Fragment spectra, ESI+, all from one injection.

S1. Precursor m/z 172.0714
67.0544 8 C5H7+ (loss of CH3N3O3)
109.1012 19
128.0454 100 C4H6N3O2+ (loss of C2H4O)
155.1066 5
172.0715 68 C6H10N3O3+ precursor
Best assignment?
[M+H]+ of C6H9N3O3; best candidate, uncertain: Metronidazole, Cc1ncc([N+](=O)[O-])n1CCO. Class: Azoles.
Candidates for C6H9N3O3 [M+H]+, with the chance of each: 0.62 Metronidazole, Cc1ncc([N+](=O)[O-])n1CCO; 0.04 2-(2-methyl-4-nitroimidazol-1-yl)ethanol, Cc1nc([N+](=O)[O-])cn1CCO; 0.34 none of these

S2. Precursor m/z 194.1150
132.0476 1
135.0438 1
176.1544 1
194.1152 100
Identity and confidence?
Composition C9H17NNaO2+; not identified further. This ion alone may not settle the call.

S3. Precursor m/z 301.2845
240.2321 100 C15H30NO+ (loss of C2H7NO)
301.2844 27 C17H37N2O2+ precursor
What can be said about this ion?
Ion C17H37N2O2+, likely [M+H]+ of C17H36N2O2; structure open.
Candidates for C17H36N2O2 [M+H]+, with the chance of each: 0.44 lauramidopropyl dimethylamine oxide, CCCCCCCCCCCC(=O)NCCC[N+](C)(C)[O-]; 0.06 N-[2-(2-hydroxyethylamino)ethyl]tridecanamide, CCCCCCCCCCCCC(=O)NCCNCCO; 0.50 none of these

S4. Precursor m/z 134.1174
98.0965 100 C6H12N+ (loss of 2 H2O)
116.1070 37 C6H14NO+ (loss of H2O)
134.1175 78 C6H16NO2+ precursor
Identity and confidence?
[M+H]+ of C6H15NO2, probably Diisopropanolamine, CC(O)CNCC(C)O. Class: Organooxygen compounds.
Candidates for C6H15NO2 [M+H]+, with the chance of each: 0.89 Diisopropanolamine, CC(O)CNCC(C)O; 0.11 none of these

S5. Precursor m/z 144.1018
84.0808 1 C5H10N+ (loss of C2H4O2)
86.0965 1 C5H12N+ (loss of C2H2O2)
144.1020 100 C7H14NO2+ precursor
What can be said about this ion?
Composition C7H14NO2+; not identified further. This ion alone may not settle the call.

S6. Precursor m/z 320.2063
85.0284 100 C4H5O2+
86.0318 35
258.1783 16
Identity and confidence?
Ion formula probably C15H30NO6+.

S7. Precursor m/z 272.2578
104.0705 14 C4H10NO2+ (loss of C12H24)
172.8245 1
254.2483 2 C16H32NO+ (loss of H2O)
272.2582 100 C16H34NO2+ precursor
What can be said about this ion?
Ion C16H34NO2+, likely [M+H]+ of C16H33NO2; structure open. Class: Carboxylic acids and derivatives.
Candidates for C16H33NO2 [M+H]+, with the chance of each: 0.39 2-(Dodecyldimethylammonio)acetate, CCCCCCCCCCCC[N+](C)(C)CC(=O)[O-]; 0.61 none of these

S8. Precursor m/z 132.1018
86.0965 100 C5H12N+ (loss of CH2O2)
90.0550 20 C3H8NO2+ (loss of C3H6)
132.1024 8 C6H14NO2+ precursor
Annotation?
Tentatively Leucine, CC(C)CC(N)C(=O)O or a related isomer (C6H13NO2, [M+H]+). Class: Carboxylic acids and derivatives.
Candidates for C6H13NO2 [M+H]+, with the chance of each: 0.55 Leucine, CC(C)CC(N)C(=O)O; 0.06 Isoleucine, CCC(C)C(N)C(=O)O; 0.39 none of these

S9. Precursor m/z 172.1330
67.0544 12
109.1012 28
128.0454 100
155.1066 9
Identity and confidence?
Composition C9H18NO2+; not identified further.

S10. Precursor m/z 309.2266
99.0804 7 C6H11O+
117.0911 100 C6H13O2+ (loss of C9H20O4)
175.1329 25 C9H19O3+ (loss of C6H14O3)
309.2263 11 C15H33O6+ precursor
Which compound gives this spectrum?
Tentatively PPG (5), CC(O)COC(C)COC(C)COC(C)COC(C)CO or a related isomer (C15H32O6, [M+H]+). Class: Organooxygen compounds.
Candidates for C15H32O6 [M+H]+, with the chance of each: 0.20 PPG (5), CC(O)COC(C)COC(C)COC(C)COC(C)CO; 0.10 OCCCOCCCOCCCOCCCOCCCO; 0.08 CC(O)COCC(C)OC(C)COCC(C)OC(C)CO; 0.05 CC(O)COC(C)COCC(C)OCC(C)OCC(C)O; 0.03 CC(O)COCC(C)OCC(C)OCC(C)OCC(C)O (in silico); 0.54 none of these

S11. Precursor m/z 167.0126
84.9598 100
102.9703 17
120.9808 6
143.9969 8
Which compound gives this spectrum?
Likely inorganic or metal-containing ion.

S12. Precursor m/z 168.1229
84.9598 7
89.0598 100 C4H9O2+ (loss of C2H9NO2)
107.0701 7 C4H11O3+ (loss of C2H7NO)
133.0857 12 C6H13O3+ (loss of H2O + NH3)
151.0965 80 C6H15O4+ (loss of NH3)
What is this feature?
[M+NH4]+ of C6H14O4, probably Triethylene glycol, OCCOCCOCCO. Class: Organooxygen compounds.
Candidates for C6H14O4 [M+NH4]+, with the chance of each: 0.80 Triethylene glycol, OCCOCCOCCO; 0.20 none of these

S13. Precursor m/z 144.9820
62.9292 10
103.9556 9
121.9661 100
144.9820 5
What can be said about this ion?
Likely inorganic or metal-containing ion.

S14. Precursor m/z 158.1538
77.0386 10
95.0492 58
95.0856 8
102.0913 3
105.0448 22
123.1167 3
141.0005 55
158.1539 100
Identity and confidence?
Ion formula probably C9H20NO+. The call may need more than this one scan.

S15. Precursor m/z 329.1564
123.0416 13 C5H8NaO2+
137.0579 17 C6H10NaO2+ (loss of C8H16O5)
138.0658 4
181.0849 6
181.2247 4
183.0621 9 C7H12NaO4+ (loss of C7H14O3)
197.0782 9 C8H14NaO4+ (loss of C6H12O3)
255.1208 33 C11H20NaO5+ (loss of C3H6O2)
276.7805 5
329.1577 100 C14H26NaO7+ precursor
What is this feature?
Ion C14H26NaO7+, likely [M+Na]+ of C14H26O7; structure open.
